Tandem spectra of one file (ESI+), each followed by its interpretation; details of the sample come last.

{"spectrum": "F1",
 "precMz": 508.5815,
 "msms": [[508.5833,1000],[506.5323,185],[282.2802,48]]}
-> Tentative composition C35H74N+. This scan alone may not settle the call. Eluted at 11.3 min.

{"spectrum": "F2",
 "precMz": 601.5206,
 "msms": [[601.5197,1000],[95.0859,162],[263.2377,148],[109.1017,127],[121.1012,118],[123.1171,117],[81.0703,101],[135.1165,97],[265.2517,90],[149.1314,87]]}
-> C39H69O4+; most likely C39H70O5 as [M+H-H2O]+. No structure assigned. Eluted at 11.1 min.
Peaks: 81.0703 C6H9+; 95.0859 C7H11+; 109.1017 C8H13+; 121.1012 C9H13+; 123.1171 C9H15+; 135.1165 C10H15+; 149.1314 C11H17+; 263.2377 C18H31O+; 265.2517 C18H33O+; 601.5197 C39H69O4+ precursor

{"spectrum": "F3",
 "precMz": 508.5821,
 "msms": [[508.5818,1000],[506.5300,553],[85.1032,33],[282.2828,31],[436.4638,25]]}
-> Tentative composition C35H74N+. Eluted at 11.0 min.

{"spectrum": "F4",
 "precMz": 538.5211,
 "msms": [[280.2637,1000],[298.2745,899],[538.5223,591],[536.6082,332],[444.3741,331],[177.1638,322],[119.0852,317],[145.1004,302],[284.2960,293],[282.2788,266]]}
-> Small ions: 145.1004 C11H13+, 119.0852 C9H11+. Eluted at 10.5 min.

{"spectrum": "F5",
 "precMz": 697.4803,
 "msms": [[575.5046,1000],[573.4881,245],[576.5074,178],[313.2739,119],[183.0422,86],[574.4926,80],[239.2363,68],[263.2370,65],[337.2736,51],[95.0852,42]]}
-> C39H70O8P+; most likely C39H69O8P as [M+H]+. No structure assigned. This scan alone may not settle the call. Eluted at 10.9 min.
Peaks: 95.0852 C7H11+; 239.2363 C16H31O+; 263.2370 C18H31O+; 313.2739 C19H37O3+; 337.2736 C21H37O3+; 573.4881 C37H65O4+; 575.5046 C37H67O4+

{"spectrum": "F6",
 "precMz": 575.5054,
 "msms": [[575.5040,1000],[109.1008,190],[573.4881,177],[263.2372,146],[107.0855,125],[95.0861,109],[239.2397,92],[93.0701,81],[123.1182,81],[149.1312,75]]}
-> Tentative composition C37H67O4+. Eluted at 11.4 min.
Peaks: 93.0701 C7H9+; 95.0861 C7H11+; 107.0855 C8H11+; 109.1008 C8H13+; 263.2372 C18H31O+; 575.5040 C37H67O4+ precursor

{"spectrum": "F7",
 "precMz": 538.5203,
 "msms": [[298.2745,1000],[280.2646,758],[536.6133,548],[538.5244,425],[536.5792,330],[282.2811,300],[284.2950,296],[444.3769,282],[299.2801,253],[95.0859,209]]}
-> Likely the lipid Cer 34:1;O2 (C34H67NO3, [M+H]+). This scan alone may not settle the call. Eluted at 10.8 min.
Peaks: 95.0859 C7H11+; 280.2646 C18H34NO+; 284.2950 C18H38NO+; 298.2745 C18H36NO2+; 538.5244 C34H68NO3+ precursor

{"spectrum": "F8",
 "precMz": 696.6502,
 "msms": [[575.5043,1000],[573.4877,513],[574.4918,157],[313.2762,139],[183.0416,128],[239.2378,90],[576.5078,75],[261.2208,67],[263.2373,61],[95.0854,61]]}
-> Tentative composition C43H86NO5+. Much of the strong signal is not assigned to this ion. Eluted at 11.1 min.

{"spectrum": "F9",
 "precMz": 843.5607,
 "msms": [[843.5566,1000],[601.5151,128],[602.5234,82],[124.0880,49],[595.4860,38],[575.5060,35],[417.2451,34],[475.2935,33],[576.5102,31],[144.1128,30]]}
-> No annotation. Eluted at 10.8 min.

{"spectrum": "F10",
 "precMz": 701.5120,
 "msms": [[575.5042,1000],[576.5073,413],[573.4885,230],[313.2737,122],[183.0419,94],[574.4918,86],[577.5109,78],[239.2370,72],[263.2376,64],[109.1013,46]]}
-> Tentatively 1-palmitoyl-2-linoleoyl-glycero-3-phosphoethanol, CCCCCC=CCC=CCCCCCCCC(=O)OC(COC(=O)CCCCCCCCCCCCCCC)COP(=O)(O)OCC or a related isomer (C39H73O8P, [M+H]+). Eluted at 11.1 min.
Peaks: 109.1013 C8H13+; 239.2370 C16H31O+; 263.2376 C18H31O+; 313.2737 C19H37O3+; 573.4885 C37H65O4+; 575.5042 C37H67O4+
Possible structures for C39H73O8P [M+H]+ (probability): 1-palmitoyl-2-linoleoyl-glycero-3-phosphoethanol, CCCCCC=CCC=CCCCCCCCC(=O)OC(COC(=O)CCCCCCCCCCCCCCC)COP(=O)(O)OCC 56%; CCCCCC=CCC=CCCCCCCCC(=O)OCC(COP(=O)(O)OCC)OC(=O)CCCCCCCCCCCCCCC 13%; CCCCCC=CCC=CCCCCCCCC(=O)OC(COC(=O)C(C)CCCCCCCCCCCCC)COP(=O)(O)OCC 3%; something else 28%

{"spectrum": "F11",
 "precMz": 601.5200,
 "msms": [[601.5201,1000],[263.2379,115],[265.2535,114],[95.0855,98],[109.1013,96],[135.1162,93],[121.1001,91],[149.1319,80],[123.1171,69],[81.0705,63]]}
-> C39H69O4+; most likely C39H70O5 as [M+H-H2O]+. No structure assigned. Eluted at 10.6 min.
Peaks: 81.0705 C6H9+; 95.0855 C7H11+; 109.1013 C8H13+; 121.1001 C9H13+; 123.1171 C9H15+; 135.1162 C10H15+; 149.1319 C11H17+; 263.2379 C18H31O+; 265.2535 C18H33O+; 601.5201 C39H69O4+ precursor

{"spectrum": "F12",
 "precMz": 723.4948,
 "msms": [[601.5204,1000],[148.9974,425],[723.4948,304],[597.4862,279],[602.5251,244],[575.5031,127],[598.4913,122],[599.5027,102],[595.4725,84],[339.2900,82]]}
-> C39H73NaO8P+; most likely C39H73O8P as [M+Na]+. No structure assigned. Eluted at 10.9 min.
Peaks: 148.9974 C2H7NaO4P+; 339.2900 C21H39O3+; 599.5027 C37H68NaO4+; 601.5204 C37H70NaO4+; 723.4948 C39H73NaO8P+ precursor
Possible structures for C39H73O8P [M+Na]+ (probability): 1-palmitoyl-2-linoleoyl-glycero-3-phosphoethanol, CCCCCC=CCC=CCCCCCCCC(=O)OC(COC(=O)CCCCCCCCCCCCCCC)COP(=O)(O)OCC 30%; CCCCCC=CCC=CCCCCCCCC(=O)OCC(COP(=O)(O)OCC)OC(=O)CCCCCCCCCCCCCCC 10%; CCCCCCC=CCC=CCCCCCCCC(=O)OC(COC(=O)CCCCCCCCCCCCCC)COP(=O)(O)OCC 6%; CCCCCC=CCC=CCCCCCCCC(=O)OC(COC(=O)C(C)CCCCCCCCCCCCC)COP(=O)(O)OCC 5%; CCCCCC=CCC=CCCCCCCCCCC(=O)OC(COC(=O)CCCCCCCCCCCCC)COP(=O)(O)OCC 3%; something else 46%

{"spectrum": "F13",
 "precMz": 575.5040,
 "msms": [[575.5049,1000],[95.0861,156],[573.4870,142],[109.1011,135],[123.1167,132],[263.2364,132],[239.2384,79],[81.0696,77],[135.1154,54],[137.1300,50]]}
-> Tentative composition C37H67O4+. Eluted at 10.9 min.
Peaks: 81.0696 C6H9+; 95.0861 C7H11+; 109.1011 C8H13+; 123.1167 C9H15+; 239.2384 C16H31O+; 263.2364 C18H31O+; 575.5049 C37H67O4+ precursor

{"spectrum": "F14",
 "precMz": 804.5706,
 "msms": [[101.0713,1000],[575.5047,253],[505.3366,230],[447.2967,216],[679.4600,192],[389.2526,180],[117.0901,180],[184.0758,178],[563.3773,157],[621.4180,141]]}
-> Tentative composition C43H83NO10P+. This scan alone may not settle the call. Eluted at 10.4 min.

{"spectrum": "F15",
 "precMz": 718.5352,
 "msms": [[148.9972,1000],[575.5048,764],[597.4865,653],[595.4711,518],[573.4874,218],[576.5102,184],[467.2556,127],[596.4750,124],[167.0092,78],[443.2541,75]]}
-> Ion formula C39H77NO8P+; adduct and structure open. This scan alone may not settle the call. Eluted at 11.2 min.
Peaks: 167.0092 C4H8O5P+; 573.4874 C37H65O4+; 575.5048 C37H67O4+; 595.4711 C32H68O7P+; 597.4865 C32H70O7P+

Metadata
Source given for the study: food metagenome
Acquired on: maXis
Material: food
Extract: ethanol-water
Method: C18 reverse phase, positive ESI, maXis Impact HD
Dataset: GFOP - Food - Plate1-26;28
Keywords: Food, Global FoodOmics, GFOP, Beverage
